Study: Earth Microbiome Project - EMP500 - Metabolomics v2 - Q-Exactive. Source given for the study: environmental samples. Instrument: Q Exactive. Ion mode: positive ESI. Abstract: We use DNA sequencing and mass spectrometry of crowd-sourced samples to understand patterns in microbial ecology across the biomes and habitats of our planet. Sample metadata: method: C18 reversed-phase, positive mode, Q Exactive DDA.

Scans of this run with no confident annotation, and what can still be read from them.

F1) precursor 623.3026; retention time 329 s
79.0544/4.46 "C6H7+"
81.0699/7.20 "C6H9+"
83.0855/5.75 "C6H11+"
95.0854/5.54 "C7H11+"
97.1013/19.01 "C7H13+"
107.0852/8.17 "C8H11+"
121.1010/4.03 "C9H13+"
123.0415/4.10 "C5H8NaO2+"
123.0803/15.59 "C8H11O+"
125.0961/29.44 "C8H13O+"
141.0905/5.59 "C8H13O2+"
153.0910/4.73 "C9H13O2+"
189.1120/13.48 "C9H17O4+"
209.0783/100.00 "C9H14NaO4+"
211.0938/33.03 "C9H16NaO4+"
227.1276/30.00 "C12H19O4+"
435.1991/36.13 "C21H32NaO8+"
437.2144/27.20 "C21H34NaO8+"
623.3019/79.98 "C30H48NaO12+ precursor"
Call: Tentative composition C30H48NaO12+.

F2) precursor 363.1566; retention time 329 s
125.0596/100.00 "C7H9O2+"
139.0388/7.64 "C7H7O3+"
153.0545/34.96 "C8H9O3+"
171.0651/8.70 "C8H11O4+"
219.0052/7.89 "C7H8O6P+"
251.0313/90.23 "C8H12O7P+"
307.0936/4.90 "C12H20O7P+"
Call: Ion C16H28O7P+, likely [M+H]+ of C16H27O7P; structure open.

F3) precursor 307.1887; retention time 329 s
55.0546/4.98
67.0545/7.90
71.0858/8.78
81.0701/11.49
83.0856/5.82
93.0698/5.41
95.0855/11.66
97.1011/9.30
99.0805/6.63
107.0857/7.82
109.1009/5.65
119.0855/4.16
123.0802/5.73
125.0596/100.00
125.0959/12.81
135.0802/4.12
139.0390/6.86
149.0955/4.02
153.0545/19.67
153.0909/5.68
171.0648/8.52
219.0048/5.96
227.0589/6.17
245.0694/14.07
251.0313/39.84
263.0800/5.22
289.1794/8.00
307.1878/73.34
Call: Fragments with one fitting formula: 171.0648 C8H11O4+, 153.0909 C9H13O2+, 153.0545 C8H9O3+, 139.0390 C7H7O3+, 125.0959 C8H13O+, 125.0596 C7H9O2+, 123.0802 C8H11O+, 109.1009 C8H13+, 107.0857 C8H11+, 99.0805 C6H11O+, 97.1011 C7H13+, 95.0855 C7H11+, 93.0698 C7H9+, 83.0856 C6H11+, 81.0701 C6H9+, 71.0858 C5H11+, 67.0545 C5H7+.

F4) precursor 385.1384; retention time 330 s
55.0547/10.24 "C4H7+"
67.0546/15.71 "C5H7+"
69.0701/5.97 "C5H9+"
81.0699/12.67 "C6H9+"
83.0492/5.38 "C5H7O+"
83.0856/20.07 "C6H11+"
91.0545/4.51 "C7H7+"
93.0699/11.25 "C7H9+"
95.0855/68.31 "C7H11+"
97.1009/16.55 "C7H13+"
107.0854/13.96 "C8H11+"
109.1011/11.19 "C8H13+"
111.0797/5.40 "C7H11O+"
119.0856/9.38 "C9H11+"
123.0799/9.66 "C8H11O+"
125.0959/22.69 "C8H13O+"
133.1008/6.38 "C10H13+"
135.0801/11.61 "C9H11O+"
159.1167/10.02 "C12H15+"
173.1172/5.98 "C9H17O3+"
173.1323/5.06 "C13H17+"
185.1313/5.16
189.1117/13.94 "C9H17O4+"
193.0471/25.73 "C8H10NaO4+"
227.1273/11.43 "C12H19O4+"
273.0130/26.37 "C8H11NaO7P+"
293.2101/9.05
329.0750/48.10 "C12H19NaO7P+"
385.1382/100.00 "C16H27NaO7P+ precursor"
Call: Ion C16H27NaO7P+, likely [M+Na]+ of C16H27O7P; structure open. This ion alone may not settle the call.

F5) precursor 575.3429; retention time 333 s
55.0547/15.10 "C4H7+"
67.0545/12.52 "C5H7+"
69.0338/7.78 "C4H5O+"
69.0701/6.72 "C5H9+"
79.0544/8.38 "C6H7+"
81.0700/9.60 "C6H9+"
83.0490/4.19 "C5H7O+"
83.0856/20.20 "C6H11+"
93.0698/10.42 "C7H9+"
95.0855/5.07 "C7H11+"
97.1011/62.70 "C7H13+"
107.0854/22.77 "C8H11+"
109.1012/6.29 "C8H13+"
111.0803/6.60 "C7H11O+"
121.1012/5.44 "C9H13+"
125.0959/100.00 "C8H13O+"
135.0803/8.73 "C9H11O+"
143.1063/12.84 "C8H15O2+"
153.0905/17.05 "C9H13O2+"
171.1009/13.78 "C9H15O3+"
189.1118/89.45 "C9H17O4+"
227.1276/88.67 "C12H19O4+"
245.1386/21.58 "C12H21O5+"
369.2273/27.98 "C20H33O6+"
387.2382/33.94 "C20H35O7+"
397.2220/8.17 "C21H33O7+"
415.2325/24.95 "C21H35O8+"
539.3226/10.83 "C29H47O9+"
557.3306/5.75 "C29H49O10+"
Call: Tentative composition C29H51O11+.

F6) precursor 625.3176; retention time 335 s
55.0547/7.23 "C4H7+"
67.0545/4.98 "C5H7+"
81.0699/4.78 "C6H9+"
83.0856/10.48 "C6H11+"
97.1011/31.13 "C7H13+"
107.0855/10.07 "C8H11+"
125.0960/48.24 "C8H13O+"
171.1016/6.67 "C9H15O3+"
189.1119/27.12 "C9H17O4+"
211.0939/100.00 "C9H16NaO4+"
227.1276/42.38 "C12H19O4+"
437.2140/64.60 "C21H34NaO8+"
625.3183/73.14 "C30H50NaO12+ precursor"
Call: Tentative composition C30H50NaO12+.

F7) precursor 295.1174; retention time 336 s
55.0547/14.73 "C4H7+"
57.0703/16.21 "C4H9+"
67.0545/30.67 "C5H7+"
69.0701/23.22 "C5H9+"
71.0857/7.10 "C5H11+"
79.0543/20.08 "C6H7+"
81.0336/12.59 "C5H5O+"
81.0699/35.09 "C6H9+"
83.0492/10.68 "C5H7O+"
83.0855/14.71 "C6H11+"
85.1012/36.17 "C6H13+"
91.0541/12.15 "C7H7+"
93.0698/30.19 "C7H9+"
95.0490/23.85 "C6H7O+"
95.0854/26.47 "C7H11+"
97.1011/14.17 "C7H13+"
105.0698/15.15 "C8H9+"
107.0854/21.82 "C8H11+"
109.0647/7.45 "C7H9O+"
109.1010/21.44 "C8H13+"
113.0959/32.93 "C7H13O+"
119.0854/11.92 "C9H11+"
121.1010/13.67 "C9H13+"
125.0959/11.85 "C8H13O+"
133.0646/63.90 "C9H9O+"
133.1009/13.84 "C10H13+"
135.1165/9.89 "C10H15+"
139.1116/7.55 "C9H15O+"
147.1166/12.58 "C11H15+"
149.0959/8.64 "C10H13O+"
151.1116/19.95 "C10H15O+"
161.1322/8.90 "C12H17+"
165.1272/60.79 "C11H17O+"
179.1424/7.93 "C12H19O+"
259.2054/7.98
277.2158/100.00
Call: Ion formula C15H19O6+; adduct and structure open.

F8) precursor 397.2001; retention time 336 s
55.0547/20.39 "C4H7+"
67.0545/22.72 "C5H7+"
69.0338/8.46 "C4H5O+"
69.0701/5.81 "C5H9+"
79.0543/12.52 "C6H7+"
81.0700/10.28 "C6H9+"
83.0856/21.25 "C6H11+"
93.0699/7.28 "C7H9+"
97.1011/75.10 "C7H13+"
107.0854/23.44 "C8H11+"
109.1011/9.57 "C8H13+"
119.0854/59.03 "C9H11+"
125.0960/100.00 "C8H13O+"
135.0803/11.52 "C9H11O+"
143.1065/6.62 "C8H15O2+"
153.0909/17.50 "C9H13O2+"
171.1014/19.35 "C9H15O3+"
189.1119/84.23 "C9H17O4+"
227.1275/40.55 "C12H19O4+"
245.1380/19.95 "C12H21O5+"
Call: Ion formula C24H29O5+; adduct and structure open. A better scan would help confirm this.
Ranked candidates for C24H30O6 [M+H-H2O]+: Dimethyldibenzylidene sorbitol, Cc1ccc(C2OC3COC(c4ccc(C)c(C)c4)OC3C(C(O)CO)O2)cc1C, p=0.17; Cc1ccc(C)c(C2OC3COC(c4cc(C)ccc4C)OC3C(C(O)CO)O2)c1, p=0.06; none of these, p=0.77

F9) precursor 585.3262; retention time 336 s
55.0547/21.59 "C4H7+"
67.0545/13.98 "C5H7+"
69.0338/5.88 "C4H5O+"
79.0543/10.44 "C6H7+"
81.0700/8.91 "C6H9+"
83.0856/24.96 "C6H11+"
93.0699/6.29 "C7H9+"
97.1011/85.40 "C7H13+"
107.0854/22.38 "C8H11+"
109.1011/4.51 "C8H13+"
125.0960/100.00 "C8H13O+"
135.0804/9.94 "C9H11O+"
143.1064/5.54 "C8H15O2+"
153.0909/26.71 "C9H13O2+"
171.1014/16.72 "C9H15O3+"
189.1119/75.49 "C9H17O4+"
227.1276/40.16 "C12H19O4+"
245.1381/14.95 "C12H21O5+"
379.2112/6.77 "C21H31O6+"
397.2215/26.15 "C21H33O7+"
Call: Tentative composition C30H49O11+.

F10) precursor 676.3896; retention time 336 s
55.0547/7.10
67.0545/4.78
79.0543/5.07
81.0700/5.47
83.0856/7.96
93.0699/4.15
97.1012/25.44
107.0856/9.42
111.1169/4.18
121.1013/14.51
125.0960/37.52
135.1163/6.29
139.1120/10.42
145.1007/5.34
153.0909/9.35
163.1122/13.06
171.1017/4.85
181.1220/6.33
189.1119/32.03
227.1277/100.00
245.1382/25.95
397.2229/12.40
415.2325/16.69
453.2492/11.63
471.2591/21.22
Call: Formula candidates: C33H58NO13+ 0.74. If right, neutral C33H54O13, [M+NH4]+. Assuming C33H58NO13+: fragment formulas: 471.2591 C24H39O9+, 453.2492 C24H37O8+, 415.2325 C21H35O8+, 397.2229 C21H33O7+, 245.1382 C12H21O5+, 227.1277 C12H19O4+, 189.1119 C9H17O4+, 181.1220 C11H17O2+, 171.1017 C9H15O3+, 163.1122 C11H15O+, 153.0909 C9H13O2+, 145.1007 C11H13+, 139.1120 C9H15O+, 135.1163 C10H15+, 125.0960 C8H13O+, 121.1013 C9H13+, 111.1169 C8H15+, 107.0856 C8H11+, 97.1012 C7H13+, 93.0699 C7H9+, 83.0856 C6H11+, 81.0700 C6H9+, 79.0543 C6H7+, 67.0545 C5H7+, 55.0547 C4H7+.

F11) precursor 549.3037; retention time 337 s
55.0547/4.88 "C4H7+"
67.0545/9.70 "C5H7+"
79.0543/9.50 "C6H7+"
81.0699/7.06 "C6H9+"
83.0856/4.74 "C6H11+"
97.1012/12.49 "C7H13+"
107.0856/7.17 "C8H11+"
109.1010/4.17 "C8H13+"
125.0959/17.43 "C8H13O+"
135.0804/6.11 "C9H11O+"
153.0909/100.00 "C9H13O2+"
163.0749/10.61 "C10H11O2+"
189.1118/17.37
227.1275/26.93
259.1688/4.55 "C17H23O2+"
287.1640/4.19 "C18H23O3+"
305.1748/11.38 "C18H25O4+"
379.2119/14.12 "C22H27N4O2+"
397.2223/4.62
429.2632/4.25
457.2582/8.24
549.3008/19.71 "C29H42N4NaO5+ precursor"
Call: Tentative composition C29H42N4NaO5+. This ion alone may not settle the call.

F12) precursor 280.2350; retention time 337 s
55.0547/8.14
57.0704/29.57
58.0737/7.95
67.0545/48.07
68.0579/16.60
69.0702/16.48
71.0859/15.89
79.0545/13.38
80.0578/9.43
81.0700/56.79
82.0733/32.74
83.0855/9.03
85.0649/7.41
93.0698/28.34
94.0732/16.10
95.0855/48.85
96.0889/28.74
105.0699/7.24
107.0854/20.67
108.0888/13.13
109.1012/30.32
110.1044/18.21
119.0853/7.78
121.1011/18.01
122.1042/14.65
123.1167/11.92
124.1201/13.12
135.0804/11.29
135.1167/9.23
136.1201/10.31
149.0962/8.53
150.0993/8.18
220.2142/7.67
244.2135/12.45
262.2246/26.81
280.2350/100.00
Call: Ion formula C18H31O2+; adduct and structure open. What was isolated is the M+1 isotope of that ion.

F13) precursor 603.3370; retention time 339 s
55.0547/8.22 "C4H7+"
67.0544/8.32 "C5H7+"
69.0699/4.48 "C5H9+"
79.0544/4.65 "C6H7+"
81.0700/6.93 "C6H9+"
83.0856/14.51 "C6H11+"
93.0699/7.07 "C7H9+"
97.1011/44.26 "C7H13+"
107.0856/16.61 "C8H11+"
109.1010/7.24 "C8H13+"
121.1015/4.02 "C9H13+"
125.0960/70.85 "C8H13O+"
135.0802/9.46 "C9H11O+"
143.1071/5.00 "C8H15O2+"
153.0908/24.96 "C9H13O2+"
171.1016/14.17 "C9H15O3+"
189.1119/65.67 "C9H17O4+"
227.1275/100.00 "C12H19O4+"
241.1433/7.50 "C13H21O4+"
245.1387/15.21 "C12H21O5+"
379.2128/8.74
397.2214/41.11 "C21H33O7+"
397.2684/4.39
415.2334/47.80 "C21H35O8+"
549.2993/4.19
567.3169/4.54 "C30H47O10+"
585.3217/4.64
Call: Tentative composition C30H51O12+.

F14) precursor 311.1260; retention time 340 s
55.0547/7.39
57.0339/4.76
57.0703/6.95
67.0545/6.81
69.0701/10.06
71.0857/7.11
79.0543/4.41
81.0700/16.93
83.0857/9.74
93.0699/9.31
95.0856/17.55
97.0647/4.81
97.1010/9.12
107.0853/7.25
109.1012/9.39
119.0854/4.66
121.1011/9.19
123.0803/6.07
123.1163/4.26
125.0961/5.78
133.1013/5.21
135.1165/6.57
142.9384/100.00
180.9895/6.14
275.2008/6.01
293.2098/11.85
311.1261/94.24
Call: Fragments with one fitting formula: 135.1165 C10H15+, 133.1013 C10H13+, 125.0961 C8H13O+, 123.0803 C8H11O+, 121.1011 C9H13+, 109.1012 C8H13+, 107.0853 C8H11+, 97.1010 C7H13+, 95.0856 C7H11+, 93.0699 C7H9+, 83.0857 C6H11+, 81.0700 C6H9+, 71.0857 C5H11+, 69.0701 C5H9+, 67.0545 C5H7+, 57.0703 C4H9+, 55.0547 C4H7+.

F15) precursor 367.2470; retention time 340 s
55.0546/10.13 "C4H7+"
57.0703/6.93 "C4H9+"
67.0545/18.76 "C5H7+"
69.0702/9.31 "C5H9+"
71.0858/22.16 "C5H11+"
79.0544/11.74 "C6H7+"
81.0700/23.78 "C6H9+"
83.0857/12.66 "C6H11+"
91.0540/6.40 "C7H7+"
93.0698/13.90 "C7H9+"
95.0489/7.84 "C6H7O+"
95.0855/16.03 "C7H11+"
97.1012/18.18 "C7H13+"
99.0803/21.24 "C6H11O+"
105.0698/7.79 "C8H9+"
107.0854/13.11 "C8H11+"
109.1014/14.94 "C8H13+"
121.1006/6.96 "C9H13+"
125.0958/19.14 "C8H13O+"
131.0854/8.11 "C10H11+"
133.1014/9.20 "C10H13+"
135.0805/8.39 "C9H11O+"
135.1166/7.41 "C10H15+"
145.1012/9.55 "C11H13+"
147.1167/6.60 "C11H15+"
151.1114/10.13 "C10H15O+"
152.9944/17.14
159.1167/6.16 "C12H15+"
162.9790/11.12
180.9893/63.67
189.1115/12.15 "C9H17O4+"
223.1311/6.88
275.2012/20.92 "C18H27O2+"
293.2108/100.00 "C18H29O3+"
349.1464/6.48
367.2470/40.04 "C21H35O5+ precursor"
Call: Tentative composition C21H35O5+.

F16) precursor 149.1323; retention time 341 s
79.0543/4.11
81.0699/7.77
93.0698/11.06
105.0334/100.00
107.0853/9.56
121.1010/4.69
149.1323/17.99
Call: Ion formula C11H17+; adduct and structure open.
